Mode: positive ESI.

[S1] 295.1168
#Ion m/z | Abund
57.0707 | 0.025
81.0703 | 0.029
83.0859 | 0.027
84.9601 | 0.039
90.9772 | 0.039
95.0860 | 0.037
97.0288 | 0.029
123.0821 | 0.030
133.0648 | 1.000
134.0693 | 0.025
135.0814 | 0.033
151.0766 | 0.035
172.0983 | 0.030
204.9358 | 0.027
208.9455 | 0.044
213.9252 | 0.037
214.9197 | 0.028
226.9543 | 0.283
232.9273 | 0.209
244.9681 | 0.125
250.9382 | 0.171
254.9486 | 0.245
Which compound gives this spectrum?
Ion formula probably C15H19O6+. Much of the strong signal is not assigned to this ion. Retention 4.8 min.

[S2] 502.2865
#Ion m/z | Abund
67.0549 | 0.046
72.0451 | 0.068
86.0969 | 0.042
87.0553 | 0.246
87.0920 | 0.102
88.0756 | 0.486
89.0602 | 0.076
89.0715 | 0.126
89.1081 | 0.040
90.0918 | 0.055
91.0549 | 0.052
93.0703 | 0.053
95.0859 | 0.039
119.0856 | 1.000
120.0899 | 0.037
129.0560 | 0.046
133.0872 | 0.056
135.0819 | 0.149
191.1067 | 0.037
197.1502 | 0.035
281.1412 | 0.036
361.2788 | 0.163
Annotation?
Unknown. Retention 4.8 min.

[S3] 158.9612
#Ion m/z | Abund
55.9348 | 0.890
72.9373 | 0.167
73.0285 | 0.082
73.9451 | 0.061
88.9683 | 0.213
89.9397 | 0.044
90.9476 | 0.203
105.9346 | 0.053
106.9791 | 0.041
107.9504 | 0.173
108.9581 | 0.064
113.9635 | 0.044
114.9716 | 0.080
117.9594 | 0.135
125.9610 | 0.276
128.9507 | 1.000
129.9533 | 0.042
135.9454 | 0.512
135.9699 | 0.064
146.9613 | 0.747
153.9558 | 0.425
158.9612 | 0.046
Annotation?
Reads as inorganic or metal-containing ion. Retention 4.8 min.

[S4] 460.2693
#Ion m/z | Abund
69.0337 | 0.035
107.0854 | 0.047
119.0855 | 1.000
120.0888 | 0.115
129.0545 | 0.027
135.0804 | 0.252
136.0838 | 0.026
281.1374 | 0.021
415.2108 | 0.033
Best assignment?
Ion formula probably C26H38NO6+. This scan alone may not settle the call. Retention 4.8 min.
Fragment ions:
135.0804: C9H11O+
119.0855: C9H11+
107.0854: C8H11+

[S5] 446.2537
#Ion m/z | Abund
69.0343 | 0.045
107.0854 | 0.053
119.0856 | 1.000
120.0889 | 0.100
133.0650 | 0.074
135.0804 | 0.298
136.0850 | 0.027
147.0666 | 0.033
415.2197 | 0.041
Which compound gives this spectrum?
C25H36NO6+; most likely C25H32O6 as [M+NH4]+. No structure assigned. Retention 4.8 min.
Fragment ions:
135.0804: C9H11O+
133.0650: C9H9O+
119.0856: C9H11+
107.0854: C8H11+
69.0343: C4H5O+
Ranked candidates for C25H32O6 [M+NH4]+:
0.13 Cc1ccc(C2OC(C(O)CO)C3OC(c4ccc(C)c(C)c4)OC(C)C3O2)cc1C
0.09 Cc1ccc(C2OC3COC(c4ccc(C(C)C)cc4)OC3C(C(O)CO)O2)cc1C
0.05 Cc1ccc(C2OCC3OC(c4ccc(C(C)C)cc4)OC(C(O)CO)C3O2)cc1C
0.73 other

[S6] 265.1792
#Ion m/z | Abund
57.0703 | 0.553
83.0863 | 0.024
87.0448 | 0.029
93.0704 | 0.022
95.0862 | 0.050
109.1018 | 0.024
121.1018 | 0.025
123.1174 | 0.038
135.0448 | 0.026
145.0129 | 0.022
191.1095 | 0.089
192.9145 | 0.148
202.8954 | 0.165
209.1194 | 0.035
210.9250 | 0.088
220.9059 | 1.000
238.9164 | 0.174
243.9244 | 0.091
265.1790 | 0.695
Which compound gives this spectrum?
Ion formula probably C16H25O3+. This scan alone may not settle the call. Much of the strong signal is not assigned to this ion. Retention 4.8 min.

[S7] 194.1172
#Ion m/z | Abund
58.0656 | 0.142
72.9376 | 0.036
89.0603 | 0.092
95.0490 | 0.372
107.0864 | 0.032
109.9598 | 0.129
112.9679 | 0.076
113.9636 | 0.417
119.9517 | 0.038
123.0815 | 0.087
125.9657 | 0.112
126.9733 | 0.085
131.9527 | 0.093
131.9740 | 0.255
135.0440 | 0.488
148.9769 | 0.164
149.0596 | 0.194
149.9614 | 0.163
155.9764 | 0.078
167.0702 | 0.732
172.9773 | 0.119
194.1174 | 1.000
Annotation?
C11H16NO2+; most likely C11H15NO2 as [M+H]+. No structure assigned. Retention 4.8 min.

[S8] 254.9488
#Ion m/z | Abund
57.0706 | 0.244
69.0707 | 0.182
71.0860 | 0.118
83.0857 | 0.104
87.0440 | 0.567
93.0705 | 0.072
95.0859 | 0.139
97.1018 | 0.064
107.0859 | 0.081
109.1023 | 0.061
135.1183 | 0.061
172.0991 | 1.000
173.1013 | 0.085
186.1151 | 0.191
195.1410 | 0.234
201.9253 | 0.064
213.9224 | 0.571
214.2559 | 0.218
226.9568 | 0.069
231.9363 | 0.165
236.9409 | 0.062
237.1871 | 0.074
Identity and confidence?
Unknown. Retention 4.8 min.

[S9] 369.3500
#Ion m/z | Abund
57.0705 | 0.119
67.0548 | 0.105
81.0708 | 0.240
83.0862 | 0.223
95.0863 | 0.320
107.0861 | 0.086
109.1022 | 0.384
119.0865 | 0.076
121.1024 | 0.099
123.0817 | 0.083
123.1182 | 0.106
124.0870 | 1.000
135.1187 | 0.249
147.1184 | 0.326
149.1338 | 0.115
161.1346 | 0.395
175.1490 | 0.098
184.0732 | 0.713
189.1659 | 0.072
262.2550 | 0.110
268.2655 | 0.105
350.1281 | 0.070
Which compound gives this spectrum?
Not annotated. Retention 4.9 min.

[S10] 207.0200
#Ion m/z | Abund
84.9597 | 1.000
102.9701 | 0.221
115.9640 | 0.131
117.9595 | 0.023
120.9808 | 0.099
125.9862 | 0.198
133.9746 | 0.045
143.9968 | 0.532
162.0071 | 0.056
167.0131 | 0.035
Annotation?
Likely calcium adduct ion: CaC8H9NO3+. Retention 4.9 min.

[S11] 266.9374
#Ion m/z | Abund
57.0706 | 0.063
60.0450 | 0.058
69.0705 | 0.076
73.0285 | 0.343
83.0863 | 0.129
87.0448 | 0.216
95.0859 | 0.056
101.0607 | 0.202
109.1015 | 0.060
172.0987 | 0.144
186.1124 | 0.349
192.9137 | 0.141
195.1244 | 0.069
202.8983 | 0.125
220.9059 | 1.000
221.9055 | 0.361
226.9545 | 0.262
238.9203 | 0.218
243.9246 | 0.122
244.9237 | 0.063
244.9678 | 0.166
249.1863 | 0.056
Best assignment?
Reads as inorganic or metal-containing ion. Retention 4.9 min.

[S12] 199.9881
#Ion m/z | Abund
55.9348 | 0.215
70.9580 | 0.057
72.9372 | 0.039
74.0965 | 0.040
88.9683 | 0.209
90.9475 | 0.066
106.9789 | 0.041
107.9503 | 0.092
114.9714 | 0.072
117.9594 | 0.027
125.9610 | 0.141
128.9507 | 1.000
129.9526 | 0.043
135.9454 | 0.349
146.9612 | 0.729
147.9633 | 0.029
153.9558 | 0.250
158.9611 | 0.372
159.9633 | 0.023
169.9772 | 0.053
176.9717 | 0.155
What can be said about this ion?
Reads as inorganic or metal-containing ion. Retention 4.9 min.

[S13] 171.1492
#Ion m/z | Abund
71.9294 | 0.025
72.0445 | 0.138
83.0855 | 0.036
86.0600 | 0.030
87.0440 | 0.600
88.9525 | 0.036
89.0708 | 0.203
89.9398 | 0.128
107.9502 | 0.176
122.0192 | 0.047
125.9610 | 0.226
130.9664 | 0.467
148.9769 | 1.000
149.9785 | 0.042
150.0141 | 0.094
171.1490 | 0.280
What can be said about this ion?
Ion formula probably C9H19N2O+. Much of the strong signal is not assigned to this ion. Retention 4.9 min.

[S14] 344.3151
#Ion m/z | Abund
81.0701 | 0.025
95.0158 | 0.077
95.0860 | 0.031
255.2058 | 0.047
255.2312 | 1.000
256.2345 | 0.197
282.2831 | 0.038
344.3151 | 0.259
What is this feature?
C20H42NO3+; most likely C20H42NO3 as [M]+. No structure assigned. Retention 4.9 min.
Fragment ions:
344.3151: C20H42NO3+ (precursor)
255.2312: C16H31O2+
Ranked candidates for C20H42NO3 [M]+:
0.13 CCCCCCCCCCCCCC(=O)OCC[N+](C)(C)CCO (in silico)
0.87 other

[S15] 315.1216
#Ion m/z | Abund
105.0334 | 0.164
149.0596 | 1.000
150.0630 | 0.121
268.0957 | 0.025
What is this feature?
Likely Diethylene glycol dibenzoate, O=C(OCCOCCOC(=O)c1ccccc1)c1ccccc1 (C18H18O5, [M+H]+). Retention 4.9 min.
Fragment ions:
149.0596: C9H9O2+ (*CCOC(=O)c1ccccc1)
105.0334: C7H5O+ benzoyl
Ranked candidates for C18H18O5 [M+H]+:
0.84 Diethylene glycol dibenzoate, O=C(OCCOCCOC(=O)c1ccccc1)c1ccccc1
0.16 other

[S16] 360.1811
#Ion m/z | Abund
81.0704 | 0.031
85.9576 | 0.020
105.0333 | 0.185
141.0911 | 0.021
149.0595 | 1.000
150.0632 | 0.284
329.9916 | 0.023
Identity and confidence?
Ion formula probably C20H26NO5+. Retention 4.9 min.
Fragment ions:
149.0595: C9H9O2+
105.0333: C7H5O+

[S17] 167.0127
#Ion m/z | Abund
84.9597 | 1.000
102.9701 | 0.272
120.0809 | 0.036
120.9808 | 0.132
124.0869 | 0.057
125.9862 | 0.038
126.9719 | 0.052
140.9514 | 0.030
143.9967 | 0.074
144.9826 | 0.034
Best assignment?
Reads as inorganic or metal-containing ion. Retention 4.9 min.

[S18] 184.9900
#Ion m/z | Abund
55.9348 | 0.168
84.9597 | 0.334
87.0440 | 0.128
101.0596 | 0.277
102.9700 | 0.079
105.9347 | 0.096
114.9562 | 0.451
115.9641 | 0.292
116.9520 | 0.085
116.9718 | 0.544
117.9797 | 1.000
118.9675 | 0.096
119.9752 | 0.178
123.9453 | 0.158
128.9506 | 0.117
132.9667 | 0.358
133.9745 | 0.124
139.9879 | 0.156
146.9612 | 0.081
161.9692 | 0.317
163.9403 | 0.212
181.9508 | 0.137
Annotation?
Reads as inorganic or metal-containing ion. Retention 5.0 min.

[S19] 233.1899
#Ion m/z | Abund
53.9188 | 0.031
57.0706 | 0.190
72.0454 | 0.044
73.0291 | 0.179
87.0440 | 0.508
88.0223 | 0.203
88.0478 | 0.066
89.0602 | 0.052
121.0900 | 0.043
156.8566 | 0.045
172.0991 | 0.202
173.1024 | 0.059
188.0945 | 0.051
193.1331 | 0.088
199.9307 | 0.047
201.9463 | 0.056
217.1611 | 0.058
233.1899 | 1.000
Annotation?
No annotation. Retention 5.0 min.

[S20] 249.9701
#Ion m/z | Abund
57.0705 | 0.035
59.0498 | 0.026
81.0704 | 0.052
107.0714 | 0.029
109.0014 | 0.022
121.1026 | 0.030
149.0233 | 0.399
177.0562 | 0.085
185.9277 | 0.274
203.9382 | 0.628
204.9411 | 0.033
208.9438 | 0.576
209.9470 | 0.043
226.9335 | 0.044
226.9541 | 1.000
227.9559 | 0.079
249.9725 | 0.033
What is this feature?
Reads as inorganic or metal-containing ion. Retention 5.0 min.

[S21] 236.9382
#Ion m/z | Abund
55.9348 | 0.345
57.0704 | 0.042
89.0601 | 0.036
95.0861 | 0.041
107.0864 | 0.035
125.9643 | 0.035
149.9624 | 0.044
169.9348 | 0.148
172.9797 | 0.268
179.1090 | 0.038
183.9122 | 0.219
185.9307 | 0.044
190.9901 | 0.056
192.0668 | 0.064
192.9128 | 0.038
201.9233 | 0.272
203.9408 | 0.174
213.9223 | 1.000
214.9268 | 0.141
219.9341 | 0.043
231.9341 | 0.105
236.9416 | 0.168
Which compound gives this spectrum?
Reads as inorganic or metal-containing ion. Retention 5.0 min.

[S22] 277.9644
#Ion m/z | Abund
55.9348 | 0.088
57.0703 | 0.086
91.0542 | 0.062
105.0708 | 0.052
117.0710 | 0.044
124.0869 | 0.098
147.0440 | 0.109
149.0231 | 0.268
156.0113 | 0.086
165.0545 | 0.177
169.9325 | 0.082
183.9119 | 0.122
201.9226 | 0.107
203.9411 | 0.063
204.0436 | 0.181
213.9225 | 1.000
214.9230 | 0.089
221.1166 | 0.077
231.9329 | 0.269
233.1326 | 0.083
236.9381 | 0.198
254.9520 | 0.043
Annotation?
Reads as inorganic or metal-containing ion. Retention 5.0 min.

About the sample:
MS platform: Q Exactive
This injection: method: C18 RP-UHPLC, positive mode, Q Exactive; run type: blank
Study: ONR HumanStudy
Tags: Sleep
